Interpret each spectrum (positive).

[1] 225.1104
DOMINANT (70-100%): 225.1100 [C10H18NaO4+ (precursor)]
MINOR (10-30%): 109.0648 [C7H9O+], 123.0807, 137.0598 [C8H9O2+ (C2H9NaO2 lost)], 165.0911 [C10H13O2+ (H5NaO2 lost)], 179.0688 [C8H12NaO3+ (C2H6O lost)], 207.0649, 207.1007
TRACE (0-10%): 111.0806 [C7H11O+], 137.0962 [C9H13O+ (CH5NaO3 lost)]
-> Best ion formula, uncertain: C10H18NaO4+. This scan alone may not settle the call. Eluted at 1.0 min.

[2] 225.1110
DOMINANT (70-100%): 225.1099 [C10H18NaO4+ (precursor)]
MINOR (10-30%): 109.0649 [C7H9O+], 111.0804 [C7H11O+], 123.0804, 137.0599 [C8H9O2+ (C2H9NaO2 lost)], 165.0912 [C10H13O2+ (H5NaO2 lost)], 179.0693, 207.0655, 207.1003 [C10H16NaO3+ (H2O lost)]
TRACE (0-10%): 99.0441 [C5H7O2+]
-> Best ion formula, uncertain: C10H18NaO4+. This scan alone may not settle the call. Eluted at 1.1 min.

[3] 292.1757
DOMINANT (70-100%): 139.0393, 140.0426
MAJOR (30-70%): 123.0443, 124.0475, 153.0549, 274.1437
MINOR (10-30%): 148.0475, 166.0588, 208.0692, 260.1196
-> The ion is C13H26NO6+. This scan alone may not settle the call. Eluted at 1.1 min.

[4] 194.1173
DOMINANT (70-100%): 194.1177 [C11H16NO2+ (precursor)]
MAJOR (30-70%): 135.0442 [C8H7O2+ (C3H9N lost)]
TRACE (0-10%): 107.0490 [C7H7O+ (C4H9NO lost)], 148.0746, 148.1123 [C10H14N+ (CH2O2 lost)], 151.0633, 152.0707 [C8H10NO2+ (C3H6 lost)], 166.0855, 176.0704, 176.1068 [C11H14NO+ (H2O lost)]
-> Ion C11H16NO2+, likely [M+H]+ of C11H15NO2; structure open. Eluted at 1.0 min.
Candidates for C11H15NO2 [M+H]+, with the chance of each: 2-phenyl-2-(propylamino)acetic acid, CCCNC(C(=O)O)c1ccccc1 (13%) | 2-phenyl-2-(trimethylazaniumyl)acetate, C[N+](C)(C)C(C(=O)[O-])c1ccccc1 (7%) | not listed (80%)

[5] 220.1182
DOMINANT (70-100%): 97.0650 [C6H9O+], 134.0966, 185.0812 [C9H13O4+ (H2O + NH3 lost)]
MAJOR (30-70%): 91.0544 [C7H7+], 115.0757 [C6H11O2+], 162.0911, 174.1283, 178.1229, 202.0861, 202.1235
-> Ion C9H18NO5+, likely [M+NH4]+ of C9H14O5; structure open. Eluted at 1.1 min.

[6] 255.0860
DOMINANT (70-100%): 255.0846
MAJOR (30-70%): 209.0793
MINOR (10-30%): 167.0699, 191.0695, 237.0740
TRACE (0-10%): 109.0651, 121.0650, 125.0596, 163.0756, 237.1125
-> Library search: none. No formula scored well. Losses from the precursor: CH2O2 to 209.0793, CH2O2 + H2O to 191.0695. Small ions: 125.0596 C7H9O2+, 121.0650 C8H9O+, 109.0651 C7H9O+. Eluted at 1.0 min.

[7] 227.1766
DOMINANT (70-100%): 100.1122 [C6H14N+]
MINOR (10-30%): 209.1653 [C12H21N2O+ (H2O lost)], 227.1758 [C12H23N2O2+ (precursor)]
TRACE (0-10%): 83.0858 [C6H11+], 123.0807, 167.0703, 181.0500, 181.0863
-> Tentatively 1,8-diazacyclotetradecane-2,7-dione, O=C1CCCCC(=O)NCCCCCCN1 (C12H22N2O2, [M+H]+). Eluted at 1.2 min.
Candidates for C12H22N2O2 [M+H]+, with the chance of each: 1,8-diazacyclotetradecane-2,7-dione, O=C1CCCCC(=O)NCCCCCCN1 (63%) | not listed (37%)

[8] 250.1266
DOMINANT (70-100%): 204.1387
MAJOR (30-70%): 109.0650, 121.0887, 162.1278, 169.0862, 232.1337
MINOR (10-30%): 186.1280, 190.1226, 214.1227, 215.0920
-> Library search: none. No formula scored well. Small ions: 162.1278 C11H16N+, 109.0650 C7H9O+. Eluted at 1.1 min.

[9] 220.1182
DOMINANT (70-100%): 97.0648 [C6H9O+], 185.0805 [C9H13O4+ (H2O + NH3 lost)]
MAJOR (30-70%): 134.0965, 167.0704 [C9H11O3+ (2 H2O + NH3 lost)], 178.1231, 202.1230
MINOR (10-30%): 86.0967, 87.0447 [C4H7O2+], 174.0919, 202.0869
-> Best ion formula, uncertain: C9H18NO5+. Eluted at 1.0 min.

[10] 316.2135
DOMINANT (70-100%): 216.1235 [C10H18NO4+], 316.2122 [C16H30NO5+ (precursor)]
MINOR (10-30%): 159.0655 [C7H11O4+], 176.0920 [C7H14NO4+]
TRACE (0-10%): 84.0811 [C5H10N+], 85.0650 [C5H9O+], 87.0443 [C4H7O2+], 99.0442 [C5H7O2+], 102.0915 [C5H12NO+], 115.0392 [C5H7O3+]
-> Tentatively COC(=O)CCC(=O)OCCN1C(C)(C)CC(O)CC1(C)C (C16H29NO5, [M+H]+). Eluted at 1.1 min.
Candidates for C16H29NO5 [M+H]+, with the chance of each: COC(=O)CCC(=O)OCCN1C(C)(C)CC(O)CC1(C)C (66%) | C=C(CC(=O)OC)OOCCN1C(C)(C)CC(O)CC1(C)C (6%) | COC(=O)CCC(=O)OCCN1C(C)(C)CCC(O)C1(C)C (3%) | not listed (25%)

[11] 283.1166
DOMINANT (70-100%): 283.1159 [C12H20NaO6+ (precursor)]
MINOR (10-30%): 265.1060 [C12H18NaO5+ (H2O lost)]
TRACE (0-10%): 99.0443 [C5H7O2+], 125.0213 [C4H6NaO3+], 139.0752 [C8H11O2+], 181.0842 [C8H14NaO3+], 195.0995 [C9H16NaO3+ (C3H4O3 lost)], 225.0737 [C9H14NaO5+ (C3H6O lost)], 225.1110 [C10H18NaO4+ (C2H2O2 lost)], 237.0738 [C10H14NaO5+ (C2H6O lost)]
-> Best ion formula, uncertain: C12H20NaO6+. This scan alone may not settle the call. Eluted at 1.1 min.

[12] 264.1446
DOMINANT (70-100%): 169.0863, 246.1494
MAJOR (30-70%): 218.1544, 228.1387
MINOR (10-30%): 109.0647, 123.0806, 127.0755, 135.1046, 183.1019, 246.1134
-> Ion C11H22NO6+, likely [M+NH4]+ of C11H18O6; structure open. Eluted at 1.2 min.

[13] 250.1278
DOMINANT (70-100%): 169.0862 [C9H13O3+ (CH7NO3 lost)]
MAJOR (30-70%): 109.0650 [C7H9O+], 204.1388, 232.1337
MINOR (10-30%): 121.0889, 123.0806, 127.0754 [C7H11O2+], 162.1276, 187.0967 [C9H15O4+ (CH5NO2 lost)], 215.0916 [C10H15O5+ (H2O + NH3 lost)]
-> Ion C10H20NO6+, likely [M+NH4]+ of C10H16O6; structure open. Eluted at 1.0 min.

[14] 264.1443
DOMINANT (70-100%): 169.0862 [C9H13O3+ (C2H9NO3 lost)], 218.1542, 246.1496
MAJOR (30-70%): 103.0392 [C4H7O3+], 109.0648 [C7H9O+], 218.1185, 228.1386, 246.1130
MINOR (10-30%): 123.0806, 127.0756 [C7H11O2+]
-> Ion C11H22NO6+, likely [M+NH4]+ of C11H18O6; structure open. Eluted at 1.0 min.

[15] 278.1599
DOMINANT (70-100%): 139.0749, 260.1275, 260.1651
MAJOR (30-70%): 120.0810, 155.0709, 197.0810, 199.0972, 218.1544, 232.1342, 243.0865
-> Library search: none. No formula scored well. Eluted at 1.1 min.

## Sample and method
Study organism: Homo sapiens
Instrument: Q Exactive
Preparation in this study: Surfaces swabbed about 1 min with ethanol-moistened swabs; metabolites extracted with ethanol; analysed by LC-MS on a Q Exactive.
Run details: setting: house; material: surface swab; extract: ethanol
Data set: Homechem LCMS data
Keywords: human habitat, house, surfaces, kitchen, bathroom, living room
